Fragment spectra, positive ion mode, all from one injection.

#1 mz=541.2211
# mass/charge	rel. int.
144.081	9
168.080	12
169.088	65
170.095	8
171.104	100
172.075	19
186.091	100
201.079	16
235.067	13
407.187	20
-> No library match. No formula scored well. Fragments with one fitting formula: 144.081 C10H10N+. tR 1261 s.

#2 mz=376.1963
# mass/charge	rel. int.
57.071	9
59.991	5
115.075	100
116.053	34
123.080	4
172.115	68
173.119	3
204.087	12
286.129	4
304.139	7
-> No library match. Candidate ion formulas, none certain: C18H34NO3S2+ 0.22. Fragments with one fitting formula: 115.075 C6H11O2+, 57.071 C4H9+. tR 2132 s.

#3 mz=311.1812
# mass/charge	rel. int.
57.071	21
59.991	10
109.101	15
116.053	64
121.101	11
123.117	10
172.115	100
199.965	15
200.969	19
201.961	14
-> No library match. No formula scored well. Fragments with one fitting formula: 123.117 C9H15+, 121.101 C9H13+, 109.101 C8H13+. tR 1626 s.

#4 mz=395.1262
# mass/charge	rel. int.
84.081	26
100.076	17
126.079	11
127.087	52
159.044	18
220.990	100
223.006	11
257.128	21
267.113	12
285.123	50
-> Ion formula probably C18H23N2O6S+. Estimated probability 0.59. tR 1265 s.
Fragment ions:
84.081 C5H10N+
100.076 C5H10NO+
127.087 C6H11N2O+
159.044 C10H7O2+
223.006 C10H7O4S+ (C8H16N2O2 lost)
257.128 C15H17N2O2+ (C3H6O4S lost)
267.113 C16H15N2O2+ (C2H8O4S lost)
285.123 C16H17N2O3+ (C2H6O3S lost)

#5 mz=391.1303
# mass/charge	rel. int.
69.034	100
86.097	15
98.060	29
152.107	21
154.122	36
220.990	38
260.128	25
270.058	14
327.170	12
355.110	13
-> C19H23N2O5S+; most likely C19H22N2O5S as [M+H]+. No structure assigned. Estimated probability 0.87. tR 1114 s.
Fragment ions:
69.034 C4H5O+
86.097 C5H12N+
98.060 C5H8NO+
152.107 C9H14NO+
154.122 C9H16NO+
260.128 C15H18NO3+ (C4H5NO2S lost)
270.058 C15H12NO2S+ (C4H11NO3 lost)
327.170 C19H23N2O3+ (O2S lost)
355.110 C19H19N2O3S+ (2 H2O lost)

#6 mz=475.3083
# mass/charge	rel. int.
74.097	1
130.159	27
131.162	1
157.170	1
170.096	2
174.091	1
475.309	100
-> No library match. Candidate ion formulas, none certain: C26H43N4O2S+ 0.20. Fragments with one fitting formula: 170.096 C12H12N+, 130.159 C8H20N+. tR 1406 s.

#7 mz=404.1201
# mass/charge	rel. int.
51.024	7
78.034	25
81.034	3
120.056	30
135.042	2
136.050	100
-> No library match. Candidate ion formulas, none certain: C20H19N3NaO5+ 0.24. Fragments with one fitting formula: 120.056 C6H6N3+, 78.034 C5H4N+, 51.024 C4H3+. tR 1335 s.

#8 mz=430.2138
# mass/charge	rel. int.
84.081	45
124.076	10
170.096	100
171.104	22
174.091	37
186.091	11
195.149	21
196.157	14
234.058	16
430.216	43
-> Ion formula probably C23H32N3O3S+. Estimated probability 0.64. tR 1269 s.
Fragment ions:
84.081 C5H10N+
124.076 C7H10NO+
170.096 C12H12N+
171.104 C12H13N+•
174.091 C11H12NO+
186.091 C12H12NO+
195.149 C11H19N2O+
234.058 C12H12NO2S+ (C11H20N2O lost)
430.216 C23H32N3O3S+ (precursor)

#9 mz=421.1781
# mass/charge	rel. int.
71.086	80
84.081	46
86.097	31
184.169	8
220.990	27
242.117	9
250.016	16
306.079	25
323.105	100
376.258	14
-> C21H29N2O5S+; most likely C21H28N2O5S as [M+H]+. No structure assigned. Estimated probability 0.81. tR 1360 s.
Fragment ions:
71.086 C5H11+
84.081 C5H10N+
86.097 C5H12N+
184.169 C11H22NO+
242.117 C15H16NO2+ (C6H13NO3S lost)
250.016 C11H8NO4S+ (C10H21NO lost)
306.079 C15H16NO4S+ (C6H13NO lost)
323.105 C15H19N2O4S+ (C6H10O lost)

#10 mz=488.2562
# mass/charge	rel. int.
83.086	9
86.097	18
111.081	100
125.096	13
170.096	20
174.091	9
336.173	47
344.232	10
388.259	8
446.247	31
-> Ion formula probably C26H38N3O4S+. Estimated probability 0.65. tR 1190 s.
Fragment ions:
83.086 C6H11+
86.097 C5H12N+
111.081 C7H11O+
125.096 C8H13O+
170.096 C12H12N+
174.091 C11H12NO+
344.232 C20H30N3O2+ (C6H8O2S lost)
388.259 C22H34N3O3+ (C4H4OS lost)
446.247 C24H36N3O3S+ (C2H2O lost)

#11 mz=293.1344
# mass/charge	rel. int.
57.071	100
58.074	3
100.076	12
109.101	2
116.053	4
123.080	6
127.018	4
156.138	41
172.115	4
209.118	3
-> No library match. Candidate ion formulas, none certain: C12H25N2O2S2+ 0.53. Top candidate: [M+H]+ of C12H24N2O2S2. If C12H25N2O2S2+: main product ions: 156.138 C9H18NO+, 123.080 C8H11O+, 116.053 C5H10NS+, 100.076 C5H10NO+, 57.071 C4H9+. tR 1617 s.

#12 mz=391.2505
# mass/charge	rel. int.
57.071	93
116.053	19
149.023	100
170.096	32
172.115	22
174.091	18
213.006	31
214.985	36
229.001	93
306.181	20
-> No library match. No formula scored well. Fragments with one fitting formula: 170.096 C12H12N+, 57.071 C4H9+. tR 1615 s.

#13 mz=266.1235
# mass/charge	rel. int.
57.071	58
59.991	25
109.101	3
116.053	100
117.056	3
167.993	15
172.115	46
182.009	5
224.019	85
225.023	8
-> C11H24NO2S2+; most likely C11H23NO2S2 as [M+H]+. No structure assigned. Estimated probability 0.79. tR 1624 s.
Fragment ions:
57.071 C4H9+
59.991 CH2NS+
116.053 C5H10NS+ (C6H14O2S lost)
172.115 C9H18NS+ (C2H6O2S lost)
Chance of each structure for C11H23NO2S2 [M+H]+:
CCCCN(CCCC)C(=S)S(=O)(=O)CC (in silico), p=0.19
other, p=0.81

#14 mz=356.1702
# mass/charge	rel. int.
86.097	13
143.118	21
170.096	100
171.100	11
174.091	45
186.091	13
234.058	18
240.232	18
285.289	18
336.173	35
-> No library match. No formula scored well. Fragments with one fitting formula: 143.118 C7H15N2O+, 86.097 C5H12N+. tR 1467 s.

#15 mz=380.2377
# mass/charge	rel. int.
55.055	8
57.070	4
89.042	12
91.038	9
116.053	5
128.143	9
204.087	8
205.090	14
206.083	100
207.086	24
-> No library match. No formula scored well. Fragments with one fitting formula: 128.143 C8H18N+, 55.055 C4H7+. tR 1111 s.

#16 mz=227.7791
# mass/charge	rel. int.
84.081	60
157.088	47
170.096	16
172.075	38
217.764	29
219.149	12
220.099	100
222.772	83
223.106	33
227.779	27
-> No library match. No formula scored well. tR 1369 s.

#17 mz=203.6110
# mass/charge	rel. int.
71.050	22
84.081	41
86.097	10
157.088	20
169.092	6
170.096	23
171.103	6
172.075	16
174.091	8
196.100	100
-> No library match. No formula scored well. tR 1094 s.

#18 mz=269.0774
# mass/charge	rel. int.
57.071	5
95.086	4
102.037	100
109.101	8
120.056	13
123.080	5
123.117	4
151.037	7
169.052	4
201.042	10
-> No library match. No formula scored well. Fragments with one fitting formula: 120.056 C6H6N3+, 109.101 C8H13+. tR 1336 s.

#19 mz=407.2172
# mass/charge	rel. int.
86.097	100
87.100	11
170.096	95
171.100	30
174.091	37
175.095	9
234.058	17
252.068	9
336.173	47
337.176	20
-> C21H32N3O3S+; most likely C21H31N3O3S as [M+H]+. No structure assigned. The selected precursor is its M+1 isotope peak. Estimated probability 0.79. tR 1112 s.

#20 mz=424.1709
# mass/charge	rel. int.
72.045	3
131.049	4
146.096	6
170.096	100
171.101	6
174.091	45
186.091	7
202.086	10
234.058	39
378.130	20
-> C20H30N3O3S2+; most likely C20H29N3O3S2 as [M+H]+. No structure assigned. Likely class: Naphthalenes. Estimated probability 0.82. tR 1566 s.
Fragment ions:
146.096 C10H12N+
170.096 C12H12N+
174.091 C11H12NO+
186.091 C12H12NO+
202.086 C12H12NO2+
234.058 C12H12NO2S+ (C8H18N2OS lost)
378.130 C18H24N3O2S2+ (C2H6O lost)
Chance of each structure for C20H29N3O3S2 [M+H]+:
CN(C)c1cccc2c(S(=O)(=O)NCCCCCNC(=O)CCS)cccc12, p=0.20
CCOC(=S)NCCCCCNS(=O)(=O)c1cccc2c(N(C)C)cccc12 (in silico), p=0.07
other, p=0.73

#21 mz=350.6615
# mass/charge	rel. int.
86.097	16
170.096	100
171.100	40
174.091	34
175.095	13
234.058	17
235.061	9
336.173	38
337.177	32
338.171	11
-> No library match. No formula scored well. Fragments with one fitting formula: 86.097 C5H12N+. tR 1533 s.

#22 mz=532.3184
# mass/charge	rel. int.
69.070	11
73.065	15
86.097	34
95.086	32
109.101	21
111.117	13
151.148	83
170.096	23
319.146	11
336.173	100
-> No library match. Candidate ion formulas, none certain: C29H46N3O4S+ 0.17. Fragments with one fitting formula: 170.096 C12H12N+, 151.148 C11H19+, 111.117 C8H15+, 109.101 C8H13+, 95.086 C7H11+, 86.097 C5H12N+, 73.065 C4H9O+, 69.070 C5H9+. Commonly read as 86.097 (leucine or isoleucine immonium), though other structures fit. tR 1497 s.

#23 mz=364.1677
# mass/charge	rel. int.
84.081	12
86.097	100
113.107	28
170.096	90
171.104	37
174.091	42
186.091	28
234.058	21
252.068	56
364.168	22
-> [M+H]+ of C18H25N3O3S; a weak lead is CN(C)c1cccc2c(S(=O)(=O)NCCCCCC(N)=O)cccc12 or something close to it. Likely class: Naphthalenes. Estimated probability 0.51. tR 1047 s.
Fragment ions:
84.081 C5H10N+
86.097 C5H12N+
113.107 C6H13N2+
170.096 C12H12N+ (C6H14N2O3S lost)
171.104 C12H13N+•
174.091 C11H12NO+ (C7H14N2O2S lost)
186.091 C12H12NO+ (C6H14N2O2S lost)
234.058 C12H12NO2S+ (C6H14N2O lost)
252.068 C12H14NO3S+ (C6H12N2 lost)
364.168 C18H26N3O3S+ (precursor)

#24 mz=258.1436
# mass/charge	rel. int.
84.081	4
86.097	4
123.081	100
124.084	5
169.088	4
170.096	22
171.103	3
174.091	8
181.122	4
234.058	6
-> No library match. Candidate ion formulas, none certain: C11H20N3O4+ 0.46. Fragments with one fitting formula: 123.081 C8H11O+. tR 1056 s.

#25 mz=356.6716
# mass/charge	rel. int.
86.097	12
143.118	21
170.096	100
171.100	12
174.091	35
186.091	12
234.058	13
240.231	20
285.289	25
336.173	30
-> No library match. No formula scored well. Fragments with one fitting formula: 143.118 C7H15N2O+, 86.097 C5H12N+. tR 1457 s.

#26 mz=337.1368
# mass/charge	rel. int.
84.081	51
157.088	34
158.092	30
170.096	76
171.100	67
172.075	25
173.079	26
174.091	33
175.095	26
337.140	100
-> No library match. No formula scored well. Fragments with one fitting formula: 170.096 C12H12N+, 158.092 C6H12N3O2+, 84.081 C5H10N+. Commonly read as 84.081 (lysine or pipecolate immonium), though other structures fit. tR 1221 s.

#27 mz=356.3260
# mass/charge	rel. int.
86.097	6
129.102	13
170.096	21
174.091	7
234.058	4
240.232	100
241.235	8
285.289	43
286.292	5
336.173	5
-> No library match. Candidate ion formulas, none certain: C20H42N3O2+ 0.80. Top candidate: [M+H]+ of C20H41N3O2. If C20H42N3O2+: peaks explained: 285.289 C17H37N2O+, 240.232 C15H30NO+, 129.102 C6H13N2O+, 86.097 C5H12N+. tR 1680 s.

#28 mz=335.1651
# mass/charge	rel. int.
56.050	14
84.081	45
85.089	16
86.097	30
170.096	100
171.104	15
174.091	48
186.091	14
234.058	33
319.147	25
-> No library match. No formula scored well. Fragments with one fitting formula: 86.097 C5H12N+, 84.081 C5H10N+. Commonly read as 84.081 (lysine or pipecolate immonium), though other structures fit. tR 1332 s.

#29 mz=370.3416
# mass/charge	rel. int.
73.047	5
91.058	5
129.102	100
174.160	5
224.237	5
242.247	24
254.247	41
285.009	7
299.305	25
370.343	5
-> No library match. Candidate ion formulas, none certain: C21H44N3O2+ 0.48. Fragments with one fitting formula: 129.102 C6H13N2O+. tR 1608 s.

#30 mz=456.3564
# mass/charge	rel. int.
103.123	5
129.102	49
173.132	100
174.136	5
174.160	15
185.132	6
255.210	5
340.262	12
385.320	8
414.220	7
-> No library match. Candidate ion formulas, none certain: C28H46N3O2+ 0.73. Top candidate: [M+H]+ of C28H45N3O2. If C28H46N3O2+: peaks explained: 385.320 C25H41N2O+, 340.262 C23H34NO+, 255.210 C19H27+, 185.132 C14H17+, 174.160 C8H20N3O+, 173.132 C13H17+, 129.102 C6H13N2O+, 103.123 C5H15N2+. tR 1518 s.

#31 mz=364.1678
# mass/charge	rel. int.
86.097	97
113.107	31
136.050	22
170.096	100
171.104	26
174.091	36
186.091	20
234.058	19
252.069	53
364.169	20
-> [M+H]+ of C18H25N3O3S; a weak lead is CN(C)c1cccc2c(S(=O)(=O)NCCCCCC(N)=O)cccc12 or something close to it. Likely class: Naphthalenes. Estimated probability 0.51. tR 1332 s.
Fragment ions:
86.097 C5H12N+
113.107 C6H13N2+
136.050 C6H6N3O+
170.096 C12H12N+ (C6H14N2O3S lost)
171.104 C12H13N+•
174.091 C11H12NO+ (C7H14N2O2S lost)
186.091 C12H12NO+ (C6H14N2O2S lost)
234.058 C12H12NO2S+ (C6H14N2O lost)
252.069 C12H14NO3S+ (C6H12N2 lost)
364.169 C18H26N3O3S+ (precursor)

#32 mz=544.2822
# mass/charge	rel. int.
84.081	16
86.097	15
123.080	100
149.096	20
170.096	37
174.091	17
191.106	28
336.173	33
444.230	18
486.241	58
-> Ion formula probably C29H42N3O5S+. Estimated probability 0.50. tR 1624 s.
Fragment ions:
84.081 C5H10N+
86.097 C5H12N+
123.080 C8H11O+
149.096 C10H13O+
170.096 C12H12N+
174.091 C11H12NO+
191.106 C12H15O2+
336.173 C17H26N3O2S+
444.230 C24H34N3O3S+ (C5H8O2 lost)
486.241 C26H36N3O4S+ (C3H6O lost)

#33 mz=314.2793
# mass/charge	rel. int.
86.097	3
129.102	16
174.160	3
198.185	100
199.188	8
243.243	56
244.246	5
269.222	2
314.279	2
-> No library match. Candidate ion formulas, none certain: C17H36N3O2+ 0.80. Top candidate: [M+H]+ of C17H35N3O2. If C17H36N3O2+: peaks explained: 243.243 C14H31N2O+, 198.185 C12H24NO+, 129.102 C6H13N2O+. tR 1195 s.

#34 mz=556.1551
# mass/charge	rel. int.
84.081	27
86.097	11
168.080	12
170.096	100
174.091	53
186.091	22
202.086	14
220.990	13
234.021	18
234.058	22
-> Ion formula probably C27H30N3O6S2+. Likely class: Naphthalenes. Estimated probability 0.81. tR 1811 s.
Fragment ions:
84.081 C5H10N+
86.097 C5H12N+
170.096 C12H12N+
174.091 C11H12NO+
186.091 C12H12NO+
202.086 C12H12NO2+
234.058 C12H12NO2S+

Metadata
Run details: method: carboxylic derivatization; run type: blank
Title: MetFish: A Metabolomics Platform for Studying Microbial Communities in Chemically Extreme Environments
